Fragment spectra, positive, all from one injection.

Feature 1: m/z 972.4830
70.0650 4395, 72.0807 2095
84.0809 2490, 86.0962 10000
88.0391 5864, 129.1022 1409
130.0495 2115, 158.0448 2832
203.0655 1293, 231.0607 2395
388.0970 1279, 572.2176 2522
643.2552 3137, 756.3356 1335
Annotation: Low-mass fragments fit 158.0448 C6H8NO4+, 130.0495 C5H8NO3+, 129.1022 C6H13N2O+, 88.0391 C3H6NO2+, 86.0962 C5H12N+, 84.0809 C5H10N+, 72.0807 C4H10N+, 70.0650 C4H8N+. Possible markers: 86.0962 (leucine or isoleucine immonium), 84.0809 (lysine or pipecolate immonium), 70.0650 (proline immonium). No formula scored well. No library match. RT 5.1 min.

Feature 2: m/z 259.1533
55.0544 7793 C4H7+, 57.0336 2842 C3H5O+
67.0543 2242 C5H7+ loss of C8H16O5, 79.0542 2102 C6H7+ loss of C7H16O5
81.0697 1879 C6H9+ loss of C7H14O5, 83.0854 3772 C6H11+ loss of C7H12O5
97.1011 9238 C7H13+ loss of C6H10O5, 107.0854 3474 C8H11+ loss of C5H12O5
125.0960 10000 C8H13O+ loss of C5H10O4, 135.0801 1836 C9H11O+ loss of C4H12O4
153.0910 1528 C9H13O2+ loss of C4H10O3, 189.1118 4844 C9H17O4+ loss of C4H6O
203.1275 4651 C10H19O4+ loss of C3H4O, 259.1535 7793 precursor
Annotation: C13H23O5+; most likely C13H22O5 as [M+H]+. No structure assigned. Likely class: Fatty Acyls. Confidence 0.87. RT 5.1 min.
Ranked candidates for C13H22O5 [M+H]+: COC(=O)CCCCCCCC(=O)OCC1CO1 (in silico) (5%); 9-[(3-methyloxiran-2-yl)methoxy]-9-oxononanoic acid, CC1OC1COC(=O)CCCCCCCC(=O)O (4%); 10-(oxiran-2-ylmethoxy)-10-oxodecanoic acid, O=C(O)CCCCCCCCC(=O)OCC1CO1 (3%); not listed (88%)

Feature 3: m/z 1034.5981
70.0651 2064 C4H8N+, 86.0964 1436 C5H12N+
105.0698 1085 C8H9+, 126.0219 10000 C2H8NO3S+
128.0177 2681, 147.1166 1158 C11H15+
159.1165 1041 C12H15+, 462.2658 1273
463.2689 1504, 464.2675 1149
480.2771 3572, 481.2804 3982
482.2797 3276, 483.2774 1472
Annotation: Tentative composition C46H92N5O16S2+. This ion alone may not settle the call. Confidence 0.61. RT 5.1 min.

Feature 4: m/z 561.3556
81.0700 665 C6H9+, 105.0701 703 C8H9+
108.0113 668 C2H6NO2S+, 126.0218 7861 C2H8NO3S+
147.1167 656 C11H15+, 159.1171 987 C12H15+
161.1329 815 C12H17+, 319.2448 657 C21H35S+
337.2510 1154 C16H37N2O3S+, 355.2623 686
462.2670 4158 C26H40NO4S+ loss of C2H13NO3, 480.2773 10000 C26H42NO5S+ loss of C2H11NO2
508.2734 701, 561.3565 3015 precursor
Annotation: Tentative composition C28H53N2O7S+. Confidence 0.60. RT 5.1 min.

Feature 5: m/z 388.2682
55.0544 6572 C4H7+, 71.0854 1936 C5H11+
83.0490 5679 C5H7O+, 93.0698 2323 C7H9+
101.0596 10000 C5H9O2+, 111.0439 7490 C6H7O2+
119.0855 2637 C9H11+, 129.0545 4734 C6H9O3+
147.0651 2098 C6H11O4+, 181.0857 2986 C10H13O3+
189.1635 2227 C14H21+ loss of C6H17NO6, 317.2106 6973 C20H29O3+ loss of H9NO3
335.2212 4463 C20H31O4+ loss of 2 H2O + NH3, 353.2315 7046 C20H33O5+ loss of H2O + NH3
Annotation: Tentatively 6-keto-PGF1a, CCCCCC(O)C=CC1C(O)CC(O)C1CC(=O)CCCCC(=O)O (C20H34O6, [M+NH4]+). Likely class: Fatty Acyls. Confidence 0.61. RT 5.1 min.
Ranked candidates for C20H34O6 [M+NH4]+: 6-keto-PGF1a, CCCCCC(O)C=CC1C(O)CC(O)C1CC(=O)CCCCC(=O)O (61%); CCCCCC(O)C=CC1C(O)CC2OC(C(O)CCCC(=O)O)CC21 (5%); CCCCCC=CCC(O)C=CC(O)C1CC(O)C(CCCC(=O)O)O1 (4%); not listed (30%)

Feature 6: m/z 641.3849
60.0444 1685 C2H6NO+, 70.0651 3926 C4H8N+
72.0807 1071 C4H10N+, 86.0963 10000 C5H12N+
114.0549 497 C5H8NO2+, 141.0657 416 C6H9N2O2+
183.0766 718 C8H11N2O3+, 229.1547 2424 C11H21N2O3+
268.1645 511 C13H22N3O3+, 286.1780 634
296.1596 1727 C14H22N3O4+, 314.1705 5625 C14H24N3O5+
413.2393 1597 C19H33N4O6+, 548.4980 397
Annotation: C30H53N6O9+; most likely C30H52N6O9 as [M+H]+. No structure assigned. Confidence 0.79. RT 5.1 min.

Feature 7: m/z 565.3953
55.0692 394, 70.0654 1711 C4H8N+
91.0687 1353, 130.0989 609
175.1195 1072 C6H15N4O2+, 481.6603 608
565.3958 10000 precursor
Annotation: Tentatively Arg-CA, CC(CCC(=O)NC(CCCNC(=N)N)C(=O)O)C1CCC2C3C(O)CC4CC(O)CCC4(C)C3CC(O)C12C or a related isomer (C30H52N4O6, [M+H]+). Likely class: Steroids and steroid derivatives. A better scan would help confirm this. Confidence 0.69. RT 5.1 min.

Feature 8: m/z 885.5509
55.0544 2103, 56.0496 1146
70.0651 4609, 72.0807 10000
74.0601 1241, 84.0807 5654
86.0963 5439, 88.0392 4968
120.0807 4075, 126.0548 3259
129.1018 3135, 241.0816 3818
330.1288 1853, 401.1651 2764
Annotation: Low-mass fragments fit 129.1018 C6H13N2O+, 126.0548 C6H8NO2+, 120.0807 C8H10N+, 88.0392 C3H6NO2+, 86.0963 C5H12N+, 84.0807 C5H10N+, 74.0601 C3H8NO+, 72.0807 C4H10N+, 70.0651 C4H8N+, 56.0496 C3H6N+, 55.0544 C4H7+. Possible markers: 120.0807 (phenylalanine immonium), 86.0963 (leucine or isoleucine immonium), 84.0807 (lysine or pipecolate immonium). No formula scored well. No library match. RT 5.1 min.

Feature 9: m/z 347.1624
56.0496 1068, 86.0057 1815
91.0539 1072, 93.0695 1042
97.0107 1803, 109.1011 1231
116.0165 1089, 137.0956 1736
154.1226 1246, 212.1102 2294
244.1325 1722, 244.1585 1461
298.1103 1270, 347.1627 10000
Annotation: Ranked ion formulas (unconfirmed): C15H27N2O5S+, score 0.70. The first would be C15H26N2O5S as [M+H]+. Assuming C15H27N2O5S+: peaks explained: 298.1103 C14H20NO4S+, 244.1325 C15H18NO2+, 212.1102 C11H18NOS+, 154.1226 C9H16NO+, 137.0956 C9H13O+, 116.0165 C4H6NOS+, 109.1011 C8H13+, 97.0107 C5H5S+, 93.0695 C7H9+, 91.0539 C7H7+, 86.0057 C3H4NS+, 56.0496 C3H6N+. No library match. RT 5.1 min.

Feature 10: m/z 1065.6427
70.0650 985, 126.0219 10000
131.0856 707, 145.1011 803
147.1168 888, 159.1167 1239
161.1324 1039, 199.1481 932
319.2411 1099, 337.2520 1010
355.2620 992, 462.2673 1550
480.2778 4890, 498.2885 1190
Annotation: Low-mass fragments fit 161.1324 C12H17+, 159.1167 C12H15+, 147.1168 C11H15+, 145.1011 C11H13+, 131.0856 C10H11+, 70.0650 C4H8N+. No formula scored well. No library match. RT 5.1 min.

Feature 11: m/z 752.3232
74.0600 331, 120.0807 10000 C8H10N+
159.0914 382, 160.0755 1450 C10H10NO+
202.0861 1536 C12H12NO2+, 219.1124 782 C12H15N2O2+
261.1226 408 C14H17N2O3+, 263.1021 901 C13H15N2O4+
320.1235 452 C15H18N3O5+, 320.1605 316
375.1667 311, 376.1490 392
433.1713 582, 734.3173 296
Annotation: C36H46N7O11+; most likely C36H45N7O11 as [M+H]+. No structure assigned. Confidence 0.89. RT 5.2 min.

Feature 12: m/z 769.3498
120.0806 10000 C8H10N+, 160.0754 1479 C10H10NO+
202.0861 1677 C12H12NO2+, 217.0968 366
219.1125 635 C12H15N2O2+, 261.1223 405 C14H17N2O3+
263.1020 848 C13H15N2O4+, 320.1236 416 C15H18N3O5+
320.1611 428, 376.1487 357
433.1711 1002, 506.2232 370
534.2197 935 C24H32N5O9+, 734.3122 865 C36H44N7O10+ loss of H2O + NH3
Annotation: Tentative composition C36H49N8O11+. This ion alone may not settle the call. Confidence 0.87. RT 5.2 min.

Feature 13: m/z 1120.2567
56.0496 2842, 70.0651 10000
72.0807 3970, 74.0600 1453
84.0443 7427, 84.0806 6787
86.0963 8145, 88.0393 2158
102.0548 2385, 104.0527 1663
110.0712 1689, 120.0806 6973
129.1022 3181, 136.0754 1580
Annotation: Low-mass fragments fit 136.0754 C8H10NO+, 129.1022 C6H13N2O+, 120.0806 C8H10N+, 110.0712 C5H8N3+, 102.0548 C4H8NO2+, 88.0393 C3H6NO2+, 86.0963 C5H12N+, 84.0806 C5H10N+, 84.0443 C4H6NO+, 74.0600 C3H8NO+, 72.0807 C4H10N+, 70.0651 C4H8N+, 56.0496 C3H6N+. Possible markers: 136.0754 (tyrosine immonium), 120.0806 (phenylalanine immonium), 110.0712 (histidine immonium). No formula scored well. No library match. RT 5.2 min.

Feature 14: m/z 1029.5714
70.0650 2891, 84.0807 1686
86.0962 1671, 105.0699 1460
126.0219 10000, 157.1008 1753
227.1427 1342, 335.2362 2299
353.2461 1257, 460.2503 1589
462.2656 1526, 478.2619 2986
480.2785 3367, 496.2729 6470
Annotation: Low-mass fragments fit 157.1008 C12H13+, 105.0699 C8H9+, 86.0962 C5H12N+, 84.0807 C5H10N+, 70.0650 C4H8N+. Possible markers: 86.0962 (leucine or isoleucine immonium), 84.0807 (lysine or pipecolate immonium), 70.0650 (proline immonium). No formula scored well. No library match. RT 5.2 min.

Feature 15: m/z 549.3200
105.0698 870 C8H9+, 119.0853 1127 C9H11+
126.0219 4851 C2H8NO3S+, 159.1167 1124 C12H15+
171.1166 915 C13H15+, 197.1327 1324 C15H17+
199.1482 917 C15H19+, 213.1631 1140 C16H21+
307.2419 806, 335.2363 1003
460.2508 1084 C26H38NO4S+ loss of H11NO4, 478.2619 10000 C26H40NO5S+ loss of H9NO3
496.2720 2184 C26H42NO6S+ loss of 2 H2O + NH3, 514.2801 822
Annotation: Tentatively CC(CC(O)C(=O)NCCS(=O)(=O)O)C1CCC2C3C(O)CC4CC(O)CCC4(C)C3CC(O)C12C or a related isomer (C26H45NO8S, [M+NH4]+). Likely class: Steroids and steroid derivatives. Confidence 0.51. RT 5.2 min.
Ranked candidates for C26H45NO8S [M+NH4]+: CC(CC(O)C(=O)NCCS(=O)(=O)O)C1CCC2C3C(O)CC4CC(O)CCC4(C)C3CC(O)C12C (25%); CC(CC(O)C(=O)NCCS(=O)(=O)O)C1CC(O)C2C3C(O)CC4CC(O)CCC4(C)C3CCC12C (7%); not listed (68%)

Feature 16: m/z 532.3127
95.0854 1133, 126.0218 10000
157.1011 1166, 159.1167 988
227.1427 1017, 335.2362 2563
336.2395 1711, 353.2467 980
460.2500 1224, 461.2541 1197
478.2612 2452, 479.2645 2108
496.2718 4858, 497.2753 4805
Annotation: C26H47N2O7S+; most likely C26H43NO7S as [M+NH4]+. No structure assigned. Likely class: Steroids and steroid derivatives. The selected precursor is its M+1 isotope peak. Confidence 0.89. RT 5.2 min.

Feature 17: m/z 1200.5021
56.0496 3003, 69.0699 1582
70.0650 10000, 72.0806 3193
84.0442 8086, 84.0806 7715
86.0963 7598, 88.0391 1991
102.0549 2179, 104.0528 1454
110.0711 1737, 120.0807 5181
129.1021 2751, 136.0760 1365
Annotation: Low-mass fragments fit 136.0760 C8H10NO+, 129.1021 C6H13N2O+, 120.0807 C8H10N+, 110.0711 C5H8N3+, 102.0549 C4H8NO2+, 88.0391 C3H6NO2+, 86.0963 C5H12N+, 84.0806 C5H10N+, 84.0442 C4H6NO+, 72.0806 C4H10N+, 70.0650 C4H8N+, 69.0699 C5H9+, 56.0496 C3H6N+. Possible markers: 120.0807 (phenylalanine immonium), 110.0711 (histidine immonium), 86.0963 (leucine or isoleucine immonium). No formula scored well. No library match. RT 5.2 min.

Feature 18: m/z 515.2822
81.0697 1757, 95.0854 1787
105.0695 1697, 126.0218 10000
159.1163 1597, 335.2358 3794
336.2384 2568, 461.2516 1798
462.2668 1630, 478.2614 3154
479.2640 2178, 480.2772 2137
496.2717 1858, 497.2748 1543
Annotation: Mass differences fit 3 H2O to 461.2516. Low-mass fragments fit 159.1163 C12H15+, 105.0695 C8H9+, 95.0854 C7H11+, 81.0697 C6H9+. No formula scored well. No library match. RT 5.2 min.

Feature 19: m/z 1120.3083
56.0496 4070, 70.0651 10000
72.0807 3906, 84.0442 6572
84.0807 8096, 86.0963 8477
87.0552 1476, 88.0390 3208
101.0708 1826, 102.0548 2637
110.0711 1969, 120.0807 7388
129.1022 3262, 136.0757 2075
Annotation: Low-mass fragments fit 136.0757 C8H10NO+, 129.1022 C6H13N2O+, 120.0807 C8H10N+, 110.0711 C5H8N3+, 102.0548 C4H8NO2+, 101.0708 C4H9N2O+, 88.0390 C3H6NO2+, 87.0552 C3H7N2O+, 86.0963 C5H12N+, 84.0807 C5H10N+, 84.0442 C4H6NO+, 72.0807 C4H10N+, 70.0651 C4H8N+, 56.0496 C3H6N+. Possible markers: 136.0757 (tyrosine immonium), 120.0807 (phenylalanine immonium), 110.0711 (histidine immonium). No formula scored well. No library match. RT 5.2 min.

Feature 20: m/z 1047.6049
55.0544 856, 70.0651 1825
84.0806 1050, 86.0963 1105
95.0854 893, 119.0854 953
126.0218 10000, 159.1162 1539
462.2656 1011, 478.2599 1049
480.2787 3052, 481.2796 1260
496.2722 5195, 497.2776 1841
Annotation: Low-mass fragments fit 159.1162 C12H15+, 119.0854 C9H11+, 95.0854 C7H11+, 86.0963 C5H12N+, 84.0806 C5H10N+, 70.0651 C4H8N+, 55.0544 C4H7+. Possible markers: 70.0651 (proline immonium). No formula scored well. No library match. RT 5.3 min.

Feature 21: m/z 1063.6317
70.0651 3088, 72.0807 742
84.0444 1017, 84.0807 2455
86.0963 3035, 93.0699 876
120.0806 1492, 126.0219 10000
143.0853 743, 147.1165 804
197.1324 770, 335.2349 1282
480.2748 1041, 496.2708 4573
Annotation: Low-mass fragments fit 147.1165 C11H15+, 143.0853 C11H11+, 120.0806 C8H10N+, 93.0699 C7H9+, 86.0963 C5H12N+, 84.0807 C5H10N+, 84.0444 C4H6NO+, 72.0807 C4H10N+, 70.0651 C4H8N+. Possible markers: 86.0963 (leucine or isoleucine immonium), 84.0807 (lysine or pipecolate immonium), 70.0651 (proline immonium). No formula scored well. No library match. RT 5.3 min.

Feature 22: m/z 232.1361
55.0545 805 C4H7+ loss of C7H15NO2S, 58.9952 3340 C2H3S+ loss of C9H19NO2
67.0543 3608 C5H7+ loss of C6H15NO2S, 69.0698 4641 C5H9+ loss of C6H13NO2S
76.0215 1511 C2H6NS+ loss of C9H16O2, 86.9898 1774 C3H3OS+ loss of C8H19NO
87.0262 3572 C4H7S+ loss of C7H15NO2, 101.0416 865 C5H9S+ loss of C6H13NO2
109.1011 1510 C8H13+ loss of C3H9NO2S, 128.1433 4934 C8H18N+ loss of C3H4O2S
143.0891 1129 C8H15S+ loss of C3H7NO2, 186.1313 3552 C10H20NS+ loss of CH2O2
215.1097 5527 C11H19O2S+ loss of NH3, 232.1361 10000 precursor
Annotation: Tentatively 2-heptyl-1,3-thiazolidine-4-carboxylic acid, CCCCCCCC1NC(C(=O)O)CS1 (C11H21NO2S, [M+H]+). Likely class: Carboxylic acids and derivatives. Confidence 0.70. RT 5.3 min.
Ranked candidates for C11H21NO2S [M+H]+: 2-heptyl-1,3-thiazolidine-4-carboxylic acid, CCCCCCCC1NC(C(=O)O)CS1 (70%); 2-heptan-3-yl-1,3-thiazolidine-4-carboxylic acid, CCCCC(CC)C1NC(C(=O)O)CS1 (3%); not listed (27%)

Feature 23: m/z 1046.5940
70.0653 2341 C4H8N+, 84.0444 1228 C4H6NO+
84.0809 2419 C5H10N+, 86.0965 2072 C5H12N+
95.0856 1283 C7H11+, 120.0804 1564 C8H10N+
126.0219 10000, 129.1022 1097 C6H13N2O+
159.1172 1124 C12H15+, 478.2620 1779
480.2782 3555, 496.2722 7539 C18H38N7O9+
498.2872 1250, 514.2849 1294
Annotation: C54H80N9O12+; most likely C27H38N4O6 as [2M+NH4]+. No structure assigned. This ion alone may not settle the call. Confidence 0.72. RT 5.4 min.

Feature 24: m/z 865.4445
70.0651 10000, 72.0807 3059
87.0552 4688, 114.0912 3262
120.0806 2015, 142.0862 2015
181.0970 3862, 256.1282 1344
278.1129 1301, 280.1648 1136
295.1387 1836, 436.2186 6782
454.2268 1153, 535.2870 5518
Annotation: Low-mass fragments fit 142.0862 C7H12NO2+, 120.0806 C8H10N+, 114.0912 C6H12NO+, 87.0552 C3H7N2O+, 72.0807 C4H10N+, 70.0651 C4H8N+. Possible markers: 120.0806 (phenylalanine immonium), 70.0651 (proline immonium). No formula scored well. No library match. RT 5.4 min.

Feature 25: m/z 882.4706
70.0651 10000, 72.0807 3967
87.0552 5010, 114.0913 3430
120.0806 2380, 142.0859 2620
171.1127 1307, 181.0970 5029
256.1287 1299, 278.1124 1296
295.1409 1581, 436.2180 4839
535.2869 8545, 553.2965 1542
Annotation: Low-mass fragments fit 171.1127 C8H15N2O2+, 142.0859 C7H12NO2+, 120.0806 C8H10N+, 114.0913 C6H12NO+, 87.0552 C3H7N2O+, 72.0807 C4H10N+, 70.0651 C4H8N+. Possible markers: 120.0806 (phenylalanine immonium), 70.0651 (proline immonium). No formula scored well. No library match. RT 5.4 min.

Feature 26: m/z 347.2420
55.0545 1420 C4H7+, 67.0542 3254 C5H7+
69.0697 1951 C5H9+, 79.0541 2179 C6H7+
81.0698 4614 C6H9+, 93.0697 2632 C7H9+
95.0854 3123 C7H11+, 107.0854 1479 C8H11+
109.1011 2067 C8H13+, 121.1012 1749 C9H13+
257.1892 1208 C18H25O+ loss of H10O5, 275.2000 5396 C18H27O2+ loss of H8O4
293.2106 10000 C18H29O3+ loss of 3 H2O, 311.2211 1799 C18H31O4+ loss of 2 H2O
Annotation: C18H35O6+; most likely C18H34O6 as [M+H]+. No structure assigned. Likely class: Fatty Acyls. Confidence 0.98. RT 5.4 min.
Ranked candidates for C18H34O6 [M+H]+: Phloionic acid, O=C(O)CCCCCCCC(O)C(O)CCCCCCCC(=O)O (30%); not listed (70%)

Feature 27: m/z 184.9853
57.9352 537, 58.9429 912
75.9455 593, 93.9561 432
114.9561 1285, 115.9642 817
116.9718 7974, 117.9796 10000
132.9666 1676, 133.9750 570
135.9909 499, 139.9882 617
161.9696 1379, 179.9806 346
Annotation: Likely inorganic or metal-containing ion. Confidence 0.80. RT 5.4 min.

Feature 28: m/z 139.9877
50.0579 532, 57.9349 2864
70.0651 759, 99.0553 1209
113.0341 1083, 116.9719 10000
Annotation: Likely inorganic or metal-containing ion. A better scan would help confirm this. Confidence 0.78. RT 5.4 min.

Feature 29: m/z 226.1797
55.0544 2312 C4H7+ loss of C9H17NO2, 57.0700 1650 C4H9+ loss of C9H15NO2
69.0698 2374 C5H9+ loss of C8H15NO2, 81.0698 2827 C6H9+ loss of C7H15NO2
83.0854 3154 C6H11+ loss of C7H13NO2, 93.0697 1899 C7H9+ loss of C6H15NO2
95.0854 2668 C7H11+ loss of C6H13NO2, 107.0853 1586 C8H11+ loss of C5H13NO2
116.9716 5020, 117.9796 8193
161.9692 5361, 163.1476 1665 C12H19+ loss of CH5NO2
180.1742 5107 C12H22N+ loss of CH2O2, 226.1797 10000 precursor
Annotation: Tentative composition C13H24NO2+. Confidence 0.81. RT 5.4 min.
Ranked candidates for C13H25NO3 [M+H-H2O]+: 13-amino-13-oxotridecanoic acid, NC(=O)CCCCCCCCCCCC(=O)O (in silico) (11%); not listed (89%)

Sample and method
Organism or sample type: Mus musculus
Acquired on: Q Exactive
Preparation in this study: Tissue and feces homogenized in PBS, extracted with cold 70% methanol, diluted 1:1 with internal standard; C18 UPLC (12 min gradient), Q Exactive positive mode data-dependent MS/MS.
Sample metadata: genotype: wild type; extract: 70% methanol; material: jejunum
Title: BAAT knockout mouse metabolome
Accession: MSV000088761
